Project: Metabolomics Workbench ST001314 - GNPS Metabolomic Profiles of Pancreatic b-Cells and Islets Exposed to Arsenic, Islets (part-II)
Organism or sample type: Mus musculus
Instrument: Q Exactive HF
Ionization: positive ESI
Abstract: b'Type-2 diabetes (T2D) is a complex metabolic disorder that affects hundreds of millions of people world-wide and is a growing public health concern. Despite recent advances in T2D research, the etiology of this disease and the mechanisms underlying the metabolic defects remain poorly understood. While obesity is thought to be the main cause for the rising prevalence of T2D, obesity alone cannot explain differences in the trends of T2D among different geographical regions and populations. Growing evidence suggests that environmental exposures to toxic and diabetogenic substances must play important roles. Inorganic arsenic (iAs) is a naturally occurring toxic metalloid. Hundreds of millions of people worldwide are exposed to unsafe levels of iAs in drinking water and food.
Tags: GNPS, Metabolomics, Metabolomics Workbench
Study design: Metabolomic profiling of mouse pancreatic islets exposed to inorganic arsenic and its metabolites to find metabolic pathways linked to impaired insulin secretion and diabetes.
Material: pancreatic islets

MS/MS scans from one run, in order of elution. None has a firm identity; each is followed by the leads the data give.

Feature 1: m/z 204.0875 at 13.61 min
55.0544 471 C4H7+
57.0700 104 C4H9+
59.9903 17
72.0807 159 C4H10N+
84.9600 62
86.0964 127 C5H12N+
87.0259 30 C4H7S+
88.0215 73 C3H6NS+
89.0418 479 C4H9S+
90.9762 24
96.9626 186
110.9400 30
112.9552 32
114.0366 35 C5H8NS+ loss of C4H10S
116.0526 56 C5H10NS+ loss of C4H8S
118.0686 103 C5H12NS+ loss of C4H6S
128.1433 319 C8H18N+ loss of CS2
128.9510 19
129.1468 16
130.0684 158 C6H12NS+ loss of C3H6S
140.9523 117
143.9722 16
144.9938 15
148.0244 107 C5H10NS2+ loss of C4H8
148.0792 44
158.9628 223
159.0126 28
162.0401 51 C6H12NS2+ loss of C3H6
163.0024 16
164.0388 18
172.9785 49
175.9616 42
176.9774 15
189.9763 30
190.9961 117
204.0873 999 C9H18NS2+ precursor
Annotation?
The ion is C9H18NS2+. This scan alone may not settle the call. Estimated probability 0.92.

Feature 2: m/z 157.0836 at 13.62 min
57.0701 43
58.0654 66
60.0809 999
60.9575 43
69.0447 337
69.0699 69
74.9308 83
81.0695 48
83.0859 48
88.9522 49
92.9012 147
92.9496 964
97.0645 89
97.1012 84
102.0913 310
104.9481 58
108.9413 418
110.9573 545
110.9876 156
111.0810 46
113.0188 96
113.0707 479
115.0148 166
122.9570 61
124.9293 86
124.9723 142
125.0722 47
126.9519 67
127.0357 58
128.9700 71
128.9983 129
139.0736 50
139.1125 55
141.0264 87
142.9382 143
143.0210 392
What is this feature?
Ion formula probably C6H14NaO3+. This spectrum alone may not be enough to confirm it.

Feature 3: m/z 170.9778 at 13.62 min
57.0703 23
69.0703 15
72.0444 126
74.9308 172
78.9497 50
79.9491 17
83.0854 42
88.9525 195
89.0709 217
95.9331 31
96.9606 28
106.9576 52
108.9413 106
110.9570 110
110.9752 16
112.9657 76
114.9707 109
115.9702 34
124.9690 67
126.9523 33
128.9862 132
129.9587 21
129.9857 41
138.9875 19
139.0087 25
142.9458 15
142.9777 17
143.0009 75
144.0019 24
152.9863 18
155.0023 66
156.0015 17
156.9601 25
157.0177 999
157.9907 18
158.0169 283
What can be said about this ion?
Neutral losses: C2H4O2 to 110.9570. No formula scored well. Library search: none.

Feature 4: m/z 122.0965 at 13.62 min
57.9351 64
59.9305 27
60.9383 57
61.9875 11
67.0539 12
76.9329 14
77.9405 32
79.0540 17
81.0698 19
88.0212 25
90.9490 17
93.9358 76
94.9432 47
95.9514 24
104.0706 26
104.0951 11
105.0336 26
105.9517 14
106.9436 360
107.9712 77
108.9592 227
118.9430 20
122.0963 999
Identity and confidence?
Ion formula probably C8H12N+. This spectrum alone may not be enough to confirm it.

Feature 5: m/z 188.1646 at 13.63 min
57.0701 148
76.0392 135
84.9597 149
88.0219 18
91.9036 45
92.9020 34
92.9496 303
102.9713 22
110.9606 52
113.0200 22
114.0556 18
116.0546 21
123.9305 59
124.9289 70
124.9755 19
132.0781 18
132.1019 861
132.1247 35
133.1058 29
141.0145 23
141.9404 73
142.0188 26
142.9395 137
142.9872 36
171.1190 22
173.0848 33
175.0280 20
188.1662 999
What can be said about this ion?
Neutral losses: C4H8 to 132.1019. No formula scored well. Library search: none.

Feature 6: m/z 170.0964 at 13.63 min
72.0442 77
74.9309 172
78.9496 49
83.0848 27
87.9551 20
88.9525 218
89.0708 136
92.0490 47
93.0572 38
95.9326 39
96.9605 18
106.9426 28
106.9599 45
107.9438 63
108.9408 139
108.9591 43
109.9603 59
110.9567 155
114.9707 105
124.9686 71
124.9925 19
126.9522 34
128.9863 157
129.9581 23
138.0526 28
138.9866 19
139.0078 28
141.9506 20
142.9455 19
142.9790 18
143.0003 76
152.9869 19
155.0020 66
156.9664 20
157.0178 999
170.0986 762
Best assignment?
No formula scored well. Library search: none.

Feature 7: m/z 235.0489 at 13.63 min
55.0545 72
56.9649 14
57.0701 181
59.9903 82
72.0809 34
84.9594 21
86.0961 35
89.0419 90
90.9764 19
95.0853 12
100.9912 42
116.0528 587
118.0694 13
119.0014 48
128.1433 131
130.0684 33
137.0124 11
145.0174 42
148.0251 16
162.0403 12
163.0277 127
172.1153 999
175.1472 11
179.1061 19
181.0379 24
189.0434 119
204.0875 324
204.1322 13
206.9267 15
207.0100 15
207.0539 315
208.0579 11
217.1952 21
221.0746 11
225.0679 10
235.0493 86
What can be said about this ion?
Reads as metal adduct ion. This scan alone may not settle the call. Estimated probability 0.88.

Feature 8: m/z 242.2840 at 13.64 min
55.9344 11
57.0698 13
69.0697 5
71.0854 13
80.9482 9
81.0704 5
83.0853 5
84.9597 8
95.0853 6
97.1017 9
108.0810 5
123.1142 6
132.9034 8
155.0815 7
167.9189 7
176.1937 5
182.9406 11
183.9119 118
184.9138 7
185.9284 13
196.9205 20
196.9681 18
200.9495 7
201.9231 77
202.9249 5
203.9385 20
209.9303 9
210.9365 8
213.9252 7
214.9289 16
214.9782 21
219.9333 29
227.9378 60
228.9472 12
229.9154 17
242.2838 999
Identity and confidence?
Ion formula probably C16H36N+.

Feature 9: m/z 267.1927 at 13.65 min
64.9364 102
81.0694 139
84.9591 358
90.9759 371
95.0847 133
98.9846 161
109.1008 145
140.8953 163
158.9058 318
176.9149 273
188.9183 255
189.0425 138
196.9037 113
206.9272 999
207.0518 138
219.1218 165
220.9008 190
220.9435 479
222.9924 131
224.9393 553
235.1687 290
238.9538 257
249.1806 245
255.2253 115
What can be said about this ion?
No formula scored well. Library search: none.

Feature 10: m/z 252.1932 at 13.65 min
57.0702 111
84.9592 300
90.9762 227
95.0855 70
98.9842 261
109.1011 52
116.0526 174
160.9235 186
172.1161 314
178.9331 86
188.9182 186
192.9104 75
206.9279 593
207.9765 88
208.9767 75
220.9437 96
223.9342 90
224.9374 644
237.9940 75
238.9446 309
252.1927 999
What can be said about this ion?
The ion is C13H27NNaO2+. This ion alone may not settle the call. Some main peaks are unassigned, so the spectrum may be mixed.

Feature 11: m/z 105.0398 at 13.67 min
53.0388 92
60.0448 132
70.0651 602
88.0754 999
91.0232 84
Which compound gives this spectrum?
No formula scored well. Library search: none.

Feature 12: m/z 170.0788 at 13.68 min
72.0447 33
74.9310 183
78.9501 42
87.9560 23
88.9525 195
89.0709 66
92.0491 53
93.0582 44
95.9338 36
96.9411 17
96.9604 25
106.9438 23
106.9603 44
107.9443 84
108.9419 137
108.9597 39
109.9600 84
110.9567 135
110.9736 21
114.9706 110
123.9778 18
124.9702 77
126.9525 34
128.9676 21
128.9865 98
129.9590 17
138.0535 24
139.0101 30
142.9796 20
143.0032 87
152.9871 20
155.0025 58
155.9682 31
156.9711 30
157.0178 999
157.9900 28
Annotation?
The ion is C6H13NNaO3+. This ion alone may not settle the call. Some main peaks are unassigned, so the spectrum may be mixed.

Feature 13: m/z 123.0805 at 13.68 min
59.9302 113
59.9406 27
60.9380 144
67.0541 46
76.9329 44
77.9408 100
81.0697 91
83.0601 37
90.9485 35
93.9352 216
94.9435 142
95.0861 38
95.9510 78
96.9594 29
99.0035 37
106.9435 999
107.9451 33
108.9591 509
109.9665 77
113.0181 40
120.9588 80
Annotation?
C8H11O+; most likely C8H10O as [M+H]+. No structure assigned.

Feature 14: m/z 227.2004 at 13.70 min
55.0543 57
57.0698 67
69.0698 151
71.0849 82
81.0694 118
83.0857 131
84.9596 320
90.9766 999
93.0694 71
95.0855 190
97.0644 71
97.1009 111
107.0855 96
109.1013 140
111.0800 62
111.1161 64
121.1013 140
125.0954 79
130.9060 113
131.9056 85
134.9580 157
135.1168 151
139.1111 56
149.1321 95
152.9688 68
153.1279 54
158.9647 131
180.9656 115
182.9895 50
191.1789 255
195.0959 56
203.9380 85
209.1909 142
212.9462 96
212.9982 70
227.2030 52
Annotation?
C14H27O2+; most likely C14H26O2 as [M+H]+. No structure assigned. Some main peaks are unassigned, so the spectrum may be mixed.

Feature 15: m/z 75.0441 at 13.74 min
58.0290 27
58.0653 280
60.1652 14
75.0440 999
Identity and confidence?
C3H7O2+; most likely C3H6O2 as [M+H]+. No structure assigned.

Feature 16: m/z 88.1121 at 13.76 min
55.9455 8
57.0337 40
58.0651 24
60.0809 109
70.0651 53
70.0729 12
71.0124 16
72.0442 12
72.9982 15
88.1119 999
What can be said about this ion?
C5H14N+; most likely C5H13N as [M+H]+. No structure assigned.
